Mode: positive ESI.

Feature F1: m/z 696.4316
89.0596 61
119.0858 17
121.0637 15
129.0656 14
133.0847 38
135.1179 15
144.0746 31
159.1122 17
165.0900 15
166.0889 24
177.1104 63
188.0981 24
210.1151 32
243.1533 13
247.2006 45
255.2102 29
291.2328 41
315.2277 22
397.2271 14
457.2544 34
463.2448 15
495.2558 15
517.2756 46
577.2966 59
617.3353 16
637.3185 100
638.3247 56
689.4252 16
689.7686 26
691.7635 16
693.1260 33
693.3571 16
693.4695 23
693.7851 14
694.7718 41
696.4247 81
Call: Low-mass fragments fit 144.0746 C5H10N3O2+, 89.0596 C4H9O2+. Commonly read as 89.0596 (polyethylene glycol unit), though other structures fit. No confident formula. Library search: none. Eluted at 365 s.

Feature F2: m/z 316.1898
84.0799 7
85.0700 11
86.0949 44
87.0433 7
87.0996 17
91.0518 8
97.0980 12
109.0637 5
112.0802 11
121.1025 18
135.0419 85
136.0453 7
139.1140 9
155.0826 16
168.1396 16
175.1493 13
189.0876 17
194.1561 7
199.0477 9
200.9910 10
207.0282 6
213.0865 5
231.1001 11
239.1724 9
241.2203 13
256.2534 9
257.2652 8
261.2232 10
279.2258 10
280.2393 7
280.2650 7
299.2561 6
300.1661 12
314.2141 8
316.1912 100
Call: Low-mass fragments fit 87.0433 C4H7O2+, 86.0949 C5H12N+, 84.0799 C5H10N+. Commonly read as 86.0949 (leucine or isoleucine immonium), though other structures fit. No confident formula. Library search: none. Eluted at 331 s.

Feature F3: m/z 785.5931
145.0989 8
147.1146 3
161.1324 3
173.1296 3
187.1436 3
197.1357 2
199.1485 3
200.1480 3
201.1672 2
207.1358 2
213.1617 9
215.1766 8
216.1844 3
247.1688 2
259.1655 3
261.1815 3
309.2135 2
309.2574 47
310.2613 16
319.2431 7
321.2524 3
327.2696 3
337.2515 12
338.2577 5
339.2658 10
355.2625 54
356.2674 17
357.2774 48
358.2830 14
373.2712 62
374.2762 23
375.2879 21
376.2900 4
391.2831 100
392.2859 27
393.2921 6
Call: Tentative composition C48H81O8+. Eluted at 301 s.
Annotated peaks: 391.2831 C24H39O4+; 375.2879 C24H39O3+; 373.2712 C24H37O3+; 357.2774 C24H37O2+; 339.2658 C24H35O+; 337.2515 C24H33O+; 319.2431 C17H35O5+; 215.1766 C16H23+; 213.1617 C16H21+; 145.0989 C11H13+

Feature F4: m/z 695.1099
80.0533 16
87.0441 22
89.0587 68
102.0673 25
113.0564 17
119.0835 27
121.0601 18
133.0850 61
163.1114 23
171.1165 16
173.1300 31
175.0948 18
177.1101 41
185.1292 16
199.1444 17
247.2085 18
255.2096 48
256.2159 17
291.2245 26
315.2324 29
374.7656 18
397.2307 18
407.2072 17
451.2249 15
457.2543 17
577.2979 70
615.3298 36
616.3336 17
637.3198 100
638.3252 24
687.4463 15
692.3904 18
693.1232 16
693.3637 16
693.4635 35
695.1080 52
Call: Low-mass fragments fit 89.0587 C4H9O2+, 87.0441 C4H7O2+. Commonly read as 89.0587 (polyethylene glycol unit), though other structures fit. No confident formula. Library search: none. Eluted at 365 s.

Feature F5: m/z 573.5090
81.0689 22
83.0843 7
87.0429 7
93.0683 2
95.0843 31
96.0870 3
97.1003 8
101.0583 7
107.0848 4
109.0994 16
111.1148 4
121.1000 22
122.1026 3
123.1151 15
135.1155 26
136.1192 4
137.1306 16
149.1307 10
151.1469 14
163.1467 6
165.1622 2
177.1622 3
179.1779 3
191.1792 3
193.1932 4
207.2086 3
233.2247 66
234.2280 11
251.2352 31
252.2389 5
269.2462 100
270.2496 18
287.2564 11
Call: Tentative formulas, best first: C34H69O6+ 0.56. Top candidate: [M+H]+ of C34H68O6. Assuming C34H69O6+: fragment formulas: 287.2564 C17H35O3+, 269.2462 C17H33O2+, 251.2352 C17H31O+, 233.2247 C17H29+, 163.1467 C12H19+, 151.1469 C11H19+, 149.1307 C11H17+, 137.1306 C10H17+, 135.1155 C10H15+, 123.1151 C9H15+, 121.1000 C9H13+, 109.0994 C8H13+, 107.0848 C8H11+, 101.0583 C5H9O2+, 97.1003 C7H13+, 95.0843 C7H11+, 87.0429 C4H7O2+, 83.0843 C6H11+, 81.0689 C6H9+. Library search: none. Eluted at 347 s.

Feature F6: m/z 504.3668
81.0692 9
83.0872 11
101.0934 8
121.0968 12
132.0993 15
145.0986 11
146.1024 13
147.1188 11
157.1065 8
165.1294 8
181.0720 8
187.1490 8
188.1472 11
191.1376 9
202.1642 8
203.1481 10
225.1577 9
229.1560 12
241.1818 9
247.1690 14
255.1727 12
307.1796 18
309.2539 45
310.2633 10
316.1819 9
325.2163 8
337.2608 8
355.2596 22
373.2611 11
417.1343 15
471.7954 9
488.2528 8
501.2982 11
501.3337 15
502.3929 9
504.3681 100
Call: Low-mass fragments fit 157.1065 C6H13N4O+, 81.0692 C6H9+. No confident formula. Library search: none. Eluted at 318 s.

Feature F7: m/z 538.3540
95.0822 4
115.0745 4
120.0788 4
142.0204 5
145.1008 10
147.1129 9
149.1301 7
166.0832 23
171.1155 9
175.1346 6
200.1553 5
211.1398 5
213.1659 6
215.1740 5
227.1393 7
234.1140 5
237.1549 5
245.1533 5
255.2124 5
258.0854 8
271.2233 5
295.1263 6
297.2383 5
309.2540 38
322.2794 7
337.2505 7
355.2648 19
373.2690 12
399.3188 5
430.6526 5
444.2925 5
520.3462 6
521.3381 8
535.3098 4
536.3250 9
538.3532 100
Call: Low-mass fragments fit 171.1155 C13H15+, 145.1008 C11H13+. No confident formula. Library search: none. Eluted at 319 s.

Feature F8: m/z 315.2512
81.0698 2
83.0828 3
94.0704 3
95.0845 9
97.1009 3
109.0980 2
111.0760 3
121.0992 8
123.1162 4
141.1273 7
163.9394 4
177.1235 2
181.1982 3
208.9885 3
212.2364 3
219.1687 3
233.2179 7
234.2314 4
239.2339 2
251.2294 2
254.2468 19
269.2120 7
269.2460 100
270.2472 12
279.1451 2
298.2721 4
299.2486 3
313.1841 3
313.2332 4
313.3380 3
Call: The ion is C18H35O4+. This scan alone may not settle the call. Eluted at 360 s.
Annotated peaks: 269.2460 C17H33O2+ (CH2O2 lost); 121.0992 C9H13+; 95.0845 C7H11+

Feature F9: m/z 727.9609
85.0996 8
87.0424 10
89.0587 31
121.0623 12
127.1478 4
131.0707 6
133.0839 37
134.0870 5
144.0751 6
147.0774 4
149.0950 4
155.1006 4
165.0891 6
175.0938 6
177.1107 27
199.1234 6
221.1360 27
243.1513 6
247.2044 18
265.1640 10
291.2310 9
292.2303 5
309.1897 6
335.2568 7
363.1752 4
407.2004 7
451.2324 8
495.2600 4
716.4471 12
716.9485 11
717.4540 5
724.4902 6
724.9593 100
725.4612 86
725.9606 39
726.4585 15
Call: Low-mass fragments fit 89.0587 C4H9O2+, 87.0424 C4H7O2+, 85.0996 C6H13+. Commonly read as 89.0587 (polyethylene glycol unit), though other structures fit. No confident formula. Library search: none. Eluted at 371 s.

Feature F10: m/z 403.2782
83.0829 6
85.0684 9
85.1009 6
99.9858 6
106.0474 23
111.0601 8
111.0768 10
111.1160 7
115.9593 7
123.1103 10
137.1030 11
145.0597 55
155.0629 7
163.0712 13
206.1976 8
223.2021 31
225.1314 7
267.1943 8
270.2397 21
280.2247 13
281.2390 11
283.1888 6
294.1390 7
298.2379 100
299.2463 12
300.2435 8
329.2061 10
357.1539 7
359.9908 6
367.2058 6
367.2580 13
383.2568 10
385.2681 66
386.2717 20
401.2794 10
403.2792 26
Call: Tentative composition C20H39N2O6+. Eluted at 320 s.

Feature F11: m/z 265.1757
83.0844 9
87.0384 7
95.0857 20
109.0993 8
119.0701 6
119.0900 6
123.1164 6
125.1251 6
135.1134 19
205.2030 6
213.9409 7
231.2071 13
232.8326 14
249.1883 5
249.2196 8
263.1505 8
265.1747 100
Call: Tentative composition C14H26NaO3+. Another ion of the same compound would help confirm this. Eluted at 333 s.

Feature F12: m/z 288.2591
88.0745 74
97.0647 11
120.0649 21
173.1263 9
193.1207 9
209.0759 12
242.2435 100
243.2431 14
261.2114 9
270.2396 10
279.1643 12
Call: Low-mass fragments fit 88.0745 C4H10NO+. No confident formula. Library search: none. Eluted at 284 s.

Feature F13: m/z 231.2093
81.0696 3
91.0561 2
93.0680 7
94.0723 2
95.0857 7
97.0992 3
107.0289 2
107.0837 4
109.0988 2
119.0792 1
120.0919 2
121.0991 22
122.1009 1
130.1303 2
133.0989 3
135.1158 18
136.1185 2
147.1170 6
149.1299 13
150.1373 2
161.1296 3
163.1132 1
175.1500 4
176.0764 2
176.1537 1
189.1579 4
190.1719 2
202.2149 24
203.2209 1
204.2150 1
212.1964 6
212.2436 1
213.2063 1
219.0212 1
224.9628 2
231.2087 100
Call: The ion is C17H27+. Eluted at 312 s.
Chance of each structure for C17H28O [M+H-H2O]+: 10% OC1(C2CCC3CCCCC3C2)C2CCCCC21; 5% 8-(cyclohepten-1-yl)spiro[4.5]decan-8-ol, OC1(C2=CCCCCC2)CCC2(CCCC2)CC1; 4% di(cycloocten-1-yl)methanol, OC(C1=CCCCCCC1)C1=CCCCCCC1; 81% other
Annotated peaks: 231.2087 C17H27+ (precursor); 149.1299 C11H17+ (C6H10 lost); 135.1158 C10H15+ (C7H12 lost); 133.0989 C10H13+ (C7H14 lost); 121.0991 C9H13+; 107.0837 C8H11+; 97.0992 C7H13+; 95.0857 C7H11+; 93.0680 C7H9+; 81.0696 C6H9+

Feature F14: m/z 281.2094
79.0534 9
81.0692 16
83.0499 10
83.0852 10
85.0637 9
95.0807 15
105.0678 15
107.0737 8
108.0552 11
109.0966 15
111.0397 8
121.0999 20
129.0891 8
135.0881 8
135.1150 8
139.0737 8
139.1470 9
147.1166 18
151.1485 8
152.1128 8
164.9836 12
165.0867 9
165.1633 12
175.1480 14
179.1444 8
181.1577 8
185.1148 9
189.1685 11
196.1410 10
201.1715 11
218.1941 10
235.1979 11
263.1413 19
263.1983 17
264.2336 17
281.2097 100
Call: Tentative composition C17H29O3+. Eluted at 364 s.

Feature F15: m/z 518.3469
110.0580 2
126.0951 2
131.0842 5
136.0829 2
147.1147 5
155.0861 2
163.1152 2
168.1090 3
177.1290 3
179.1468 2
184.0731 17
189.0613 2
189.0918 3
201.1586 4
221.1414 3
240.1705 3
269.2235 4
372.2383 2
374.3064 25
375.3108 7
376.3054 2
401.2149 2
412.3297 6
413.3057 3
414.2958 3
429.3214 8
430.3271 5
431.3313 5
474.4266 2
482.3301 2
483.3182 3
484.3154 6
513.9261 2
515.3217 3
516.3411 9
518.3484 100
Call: Low-mass fragments fit 131.0842 C10H11+. No confident formula. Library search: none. Eluted at 335 s.

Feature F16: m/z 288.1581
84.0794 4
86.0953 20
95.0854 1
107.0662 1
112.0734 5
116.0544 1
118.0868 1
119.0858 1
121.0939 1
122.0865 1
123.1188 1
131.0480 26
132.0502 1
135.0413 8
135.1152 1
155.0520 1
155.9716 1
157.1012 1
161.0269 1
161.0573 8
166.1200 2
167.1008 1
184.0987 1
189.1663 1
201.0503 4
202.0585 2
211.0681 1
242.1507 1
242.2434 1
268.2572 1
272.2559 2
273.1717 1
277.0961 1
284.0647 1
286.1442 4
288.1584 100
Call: Ion C17H22NO3+, likely [M+H]+ of C17H21NO3; structure open. This scan alone may not settle the call. Eluted at 296 s.
Chance of each structure for C17H21NO3 [M+H]+: 31% Piperanine, O=C(C=CCCc1ccc2c(c1)OCO2)N1CCCCC1; 11% 5-(1,3-benzodioxol-5-yl)-1-piperidin-1-ylpent-3-en-1-one, O=C(CC=CCc1ccc2c(c1)OCO2)N1CCCCC1; 58% other
Annotated peaks: 288.1584 C17H22NO3+ (precursor); 166.1200 C10H16NO+; 161.0573 C10H9O2+; 131.0480 C9H7O+; 86.0953 C5H12N+; 84.0794 C5H10N+

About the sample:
Organism: Homo sapiens
Mass spectrometer: maXis impact HD
Study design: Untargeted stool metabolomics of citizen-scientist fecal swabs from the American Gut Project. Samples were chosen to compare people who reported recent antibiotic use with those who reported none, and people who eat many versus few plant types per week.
Extract: 90% ethanol-water
Material: stool (fecal swab)
Method: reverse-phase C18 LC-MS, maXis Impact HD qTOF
Data set: American Gut Phase 1 - Metabolomics
